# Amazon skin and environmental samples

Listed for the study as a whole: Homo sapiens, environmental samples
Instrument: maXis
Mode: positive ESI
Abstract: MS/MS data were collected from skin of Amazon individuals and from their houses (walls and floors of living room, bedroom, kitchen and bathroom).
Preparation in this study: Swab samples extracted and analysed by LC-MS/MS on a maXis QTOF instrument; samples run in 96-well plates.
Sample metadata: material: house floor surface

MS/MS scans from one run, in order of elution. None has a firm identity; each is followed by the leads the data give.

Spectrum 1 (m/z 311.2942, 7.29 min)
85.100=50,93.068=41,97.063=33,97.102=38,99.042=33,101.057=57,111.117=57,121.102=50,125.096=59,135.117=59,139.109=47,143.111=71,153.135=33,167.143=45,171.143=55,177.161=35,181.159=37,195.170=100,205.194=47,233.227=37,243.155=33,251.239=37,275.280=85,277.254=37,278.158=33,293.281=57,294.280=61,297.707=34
Composition C20H39O2+; not identified further. Some main peaks are unassigned, so the spectrum may be mixed.

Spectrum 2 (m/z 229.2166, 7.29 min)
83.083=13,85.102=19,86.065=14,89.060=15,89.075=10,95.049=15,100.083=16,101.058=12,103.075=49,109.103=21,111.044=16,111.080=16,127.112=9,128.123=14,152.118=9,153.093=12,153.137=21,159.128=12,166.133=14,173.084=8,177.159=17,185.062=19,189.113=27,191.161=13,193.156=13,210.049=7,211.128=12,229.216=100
Ion C14H29O2+, likely [M+H]+ of C14H28O2; structure open.

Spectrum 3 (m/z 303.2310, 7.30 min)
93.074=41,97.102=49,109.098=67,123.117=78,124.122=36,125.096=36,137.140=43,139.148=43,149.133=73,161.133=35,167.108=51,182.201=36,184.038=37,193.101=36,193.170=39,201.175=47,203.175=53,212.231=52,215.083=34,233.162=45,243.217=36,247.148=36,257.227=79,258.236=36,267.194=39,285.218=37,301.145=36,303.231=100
Composition C20H31O2+; not identified further. Some main peaks are unassigned, so the spectrum may be mixed.

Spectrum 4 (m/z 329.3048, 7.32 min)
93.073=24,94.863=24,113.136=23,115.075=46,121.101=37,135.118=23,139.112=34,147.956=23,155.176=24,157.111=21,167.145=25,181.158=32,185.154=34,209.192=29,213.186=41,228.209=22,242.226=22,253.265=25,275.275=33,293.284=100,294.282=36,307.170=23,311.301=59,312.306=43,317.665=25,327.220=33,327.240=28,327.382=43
Ion formula probably C20H41O3+. Some main peaks are unassigned, so the spectrum may be mixed.

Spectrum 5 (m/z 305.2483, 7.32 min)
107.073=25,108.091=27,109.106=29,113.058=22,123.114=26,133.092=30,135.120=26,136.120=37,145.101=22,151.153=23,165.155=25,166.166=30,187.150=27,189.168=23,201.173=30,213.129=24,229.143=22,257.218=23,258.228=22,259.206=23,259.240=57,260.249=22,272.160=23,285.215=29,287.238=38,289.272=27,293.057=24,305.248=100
Composition C20H33O2+; not identified further. Some main peaks are unassigned, so the spectrum may be mixed.

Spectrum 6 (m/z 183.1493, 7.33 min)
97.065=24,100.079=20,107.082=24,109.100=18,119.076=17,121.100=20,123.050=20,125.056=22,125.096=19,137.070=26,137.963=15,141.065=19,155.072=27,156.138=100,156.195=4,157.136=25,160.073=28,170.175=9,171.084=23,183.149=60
Composition C10H19N2O+; not identified further. A better scan would help confirm this.

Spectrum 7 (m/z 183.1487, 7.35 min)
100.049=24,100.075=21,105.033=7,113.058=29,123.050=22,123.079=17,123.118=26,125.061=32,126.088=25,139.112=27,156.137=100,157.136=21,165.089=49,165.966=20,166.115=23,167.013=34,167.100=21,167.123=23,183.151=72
Mass differences fit HCN to 156.137.

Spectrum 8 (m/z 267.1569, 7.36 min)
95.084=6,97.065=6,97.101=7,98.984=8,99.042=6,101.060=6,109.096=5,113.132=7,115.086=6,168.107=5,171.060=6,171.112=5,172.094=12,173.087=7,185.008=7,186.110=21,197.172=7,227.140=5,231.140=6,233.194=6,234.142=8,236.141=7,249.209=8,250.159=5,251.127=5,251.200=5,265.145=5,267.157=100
Low-mass fragments fit 115.086 C5H11N2O+, 113.132 C8H17+, 101.060 C5H9O2+, 97.101 C7H13+, 97.065 C6H9O+.

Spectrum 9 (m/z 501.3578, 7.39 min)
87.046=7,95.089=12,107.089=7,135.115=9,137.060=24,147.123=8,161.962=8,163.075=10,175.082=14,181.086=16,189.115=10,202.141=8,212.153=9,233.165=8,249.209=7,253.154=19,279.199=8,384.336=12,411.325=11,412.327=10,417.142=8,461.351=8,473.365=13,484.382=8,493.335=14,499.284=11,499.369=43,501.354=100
Low-mass fragments fit 147.123 C5H15N4O+.

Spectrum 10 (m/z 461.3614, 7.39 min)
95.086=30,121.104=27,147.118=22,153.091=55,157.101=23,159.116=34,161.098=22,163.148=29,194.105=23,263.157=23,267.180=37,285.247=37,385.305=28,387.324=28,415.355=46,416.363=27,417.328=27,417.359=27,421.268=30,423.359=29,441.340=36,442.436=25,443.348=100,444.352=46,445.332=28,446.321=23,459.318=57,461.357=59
Mass differences fit CH2O2 to 415.355. Low-mass fragments fit 163.148 C12H19+, 159.116 C12H15+, 157.101 C12H13+, 95.086 C7H11+.

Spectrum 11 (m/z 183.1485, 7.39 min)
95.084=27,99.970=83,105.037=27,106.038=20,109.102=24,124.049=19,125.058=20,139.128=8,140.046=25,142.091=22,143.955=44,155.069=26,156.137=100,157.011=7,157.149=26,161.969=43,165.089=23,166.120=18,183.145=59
Mass differences fit HCN to 156.137. Low-mass fragments fit 109.102 C8H13+.

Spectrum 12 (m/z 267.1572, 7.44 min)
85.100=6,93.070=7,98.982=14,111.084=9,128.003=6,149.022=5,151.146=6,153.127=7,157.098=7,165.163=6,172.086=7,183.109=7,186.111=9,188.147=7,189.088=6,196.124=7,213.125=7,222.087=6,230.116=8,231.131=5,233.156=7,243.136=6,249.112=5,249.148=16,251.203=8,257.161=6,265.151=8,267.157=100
Mass differences fit 3 H2O to 213.125.

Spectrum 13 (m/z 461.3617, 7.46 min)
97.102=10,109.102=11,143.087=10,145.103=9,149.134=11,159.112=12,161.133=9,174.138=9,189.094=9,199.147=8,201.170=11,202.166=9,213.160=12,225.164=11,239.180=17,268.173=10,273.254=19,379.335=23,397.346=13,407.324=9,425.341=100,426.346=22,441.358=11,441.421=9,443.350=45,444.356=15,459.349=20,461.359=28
Ion formula probably C29H49O4+. Confidence 0.88.
Annotated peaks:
97.102 = C7H13+
161.133 = C12H17+
199.147 = C15H19+
225.164 = C17H21+
239.180 = C18H23+
379.335 = C28H43+
397.346 = C28H45O+
425.341 = C29H45O2+
443.350 = C29H47O3+
461.359 = C29H49O4+ precursor

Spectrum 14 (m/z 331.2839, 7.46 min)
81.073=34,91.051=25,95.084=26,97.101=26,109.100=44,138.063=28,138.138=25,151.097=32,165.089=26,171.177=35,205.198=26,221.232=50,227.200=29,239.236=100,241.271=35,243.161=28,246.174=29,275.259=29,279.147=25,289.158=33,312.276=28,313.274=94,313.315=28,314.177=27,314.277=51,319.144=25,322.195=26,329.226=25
Composition C19H39O4+; not identified further. Some main peaks are unassigned, so the spectrum may be mixed.

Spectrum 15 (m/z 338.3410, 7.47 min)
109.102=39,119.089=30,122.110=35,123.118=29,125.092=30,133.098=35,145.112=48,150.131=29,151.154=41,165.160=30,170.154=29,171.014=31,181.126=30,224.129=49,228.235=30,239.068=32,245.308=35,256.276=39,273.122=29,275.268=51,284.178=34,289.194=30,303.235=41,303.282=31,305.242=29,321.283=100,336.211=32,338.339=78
Ion formula probably C22H44NO+. A better scan would help confirm this. Some main peaks are unassigned, so the spectrum may be mixed.

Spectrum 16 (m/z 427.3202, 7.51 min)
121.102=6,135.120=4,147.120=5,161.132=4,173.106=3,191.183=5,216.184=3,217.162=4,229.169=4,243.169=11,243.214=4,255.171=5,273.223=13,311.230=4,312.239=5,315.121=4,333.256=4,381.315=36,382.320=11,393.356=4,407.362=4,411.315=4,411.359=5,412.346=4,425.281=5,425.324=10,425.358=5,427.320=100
Ion formula probably C28H43O3+.

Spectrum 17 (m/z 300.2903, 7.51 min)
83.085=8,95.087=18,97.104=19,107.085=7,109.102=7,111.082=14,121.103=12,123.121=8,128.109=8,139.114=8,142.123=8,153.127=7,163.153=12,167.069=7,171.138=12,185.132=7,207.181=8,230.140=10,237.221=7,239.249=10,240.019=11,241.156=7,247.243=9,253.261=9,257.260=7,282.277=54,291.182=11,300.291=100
Composition C18H38NO2+; not identified further. A better scan would help confirm this.

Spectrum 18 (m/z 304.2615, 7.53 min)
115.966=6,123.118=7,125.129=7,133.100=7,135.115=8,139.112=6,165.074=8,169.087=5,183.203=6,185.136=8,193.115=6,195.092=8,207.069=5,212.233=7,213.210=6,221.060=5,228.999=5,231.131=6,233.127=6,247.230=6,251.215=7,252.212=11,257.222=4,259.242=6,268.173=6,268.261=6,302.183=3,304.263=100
Composition C18H35NNaO+; not identified further. Another ion of the same compound would help confirm this.

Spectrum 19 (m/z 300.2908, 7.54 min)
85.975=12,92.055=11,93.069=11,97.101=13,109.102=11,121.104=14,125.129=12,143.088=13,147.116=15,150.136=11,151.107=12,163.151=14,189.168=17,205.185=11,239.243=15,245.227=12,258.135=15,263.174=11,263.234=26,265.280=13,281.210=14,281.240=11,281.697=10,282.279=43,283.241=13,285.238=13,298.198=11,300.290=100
Composition C18H38NO2+; not identified further. Some main peaks are unassigned, so the spectrum may be mixed.
